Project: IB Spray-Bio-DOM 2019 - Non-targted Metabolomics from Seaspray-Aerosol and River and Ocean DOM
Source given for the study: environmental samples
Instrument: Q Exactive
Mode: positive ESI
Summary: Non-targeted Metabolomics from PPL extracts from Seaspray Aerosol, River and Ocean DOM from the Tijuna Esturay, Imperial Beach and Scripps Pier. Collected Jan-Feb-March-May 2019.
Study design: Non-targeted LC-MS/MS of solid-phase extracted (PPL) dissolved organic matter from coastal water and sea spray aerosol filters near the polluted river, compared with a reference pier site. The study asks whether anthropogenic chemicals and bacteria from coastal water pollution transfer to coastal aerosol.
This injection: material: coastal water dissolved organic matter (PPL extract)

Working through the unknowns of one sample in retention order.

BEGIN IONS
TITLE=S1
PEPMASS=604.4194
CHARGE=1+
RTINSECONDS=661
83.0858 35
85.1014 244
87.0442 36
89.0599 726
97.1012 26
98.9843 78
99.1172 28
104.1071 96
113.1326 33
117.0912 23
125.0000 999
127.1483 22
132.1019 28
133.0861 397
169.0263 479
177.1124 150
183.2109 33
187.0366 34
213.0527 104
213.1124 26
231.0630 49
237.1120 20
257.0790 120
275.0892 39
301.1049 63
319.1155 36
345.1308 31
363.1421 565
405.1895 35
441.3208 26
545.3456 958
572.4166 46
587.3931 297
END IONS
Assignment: Precursor loses NH3 to 587.3931, C3H9N to 545.3456. Low-mass fragments fit 104.1071 C5H14NO+, 89.0599 C4H9O2+, 85.1014 C6H13+. Often a marker: 89.0599 (polyethylene glycol unit); isomers are possible. Tentative formulas, best first: C33H59NNaO7+, score 0.37. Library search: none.

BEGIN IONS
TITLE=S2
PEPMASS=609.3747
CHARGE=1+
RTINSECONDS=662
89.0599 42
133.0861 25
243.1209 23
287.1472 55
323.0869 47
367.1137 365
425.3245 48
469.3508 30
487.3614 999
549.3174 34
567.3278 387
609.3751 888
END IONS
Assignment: Precursor loses C3H6 to 567.3278. Tentative formulas, best first: C28H59NaO10P+, score 0.49. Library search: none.

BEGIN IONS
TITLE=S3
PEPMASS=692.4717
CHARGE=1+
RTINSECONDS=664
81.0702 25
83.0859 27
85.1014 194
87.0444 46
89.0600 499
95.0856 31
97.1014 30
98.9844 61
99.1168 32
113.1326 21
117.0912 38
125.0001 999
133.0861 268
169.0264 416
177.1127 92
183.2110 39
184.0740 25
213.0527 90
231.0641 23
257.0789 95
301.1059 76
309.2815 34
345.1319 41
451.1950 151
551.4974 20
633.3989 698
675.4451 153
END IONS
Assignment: Ion formula probably C37H67NNaO9+. The call may need more than this one scan. (p = 0.64).
Assigned peaks: 85.1014 C6H13+; 87.0444 C4H7O2+; 451.1950 C21H32NaO9+; 633.3989 C34H58NaO9+ (loss of C3H9N); 675.4451 C37H64NaO9+ (loss of NH3)
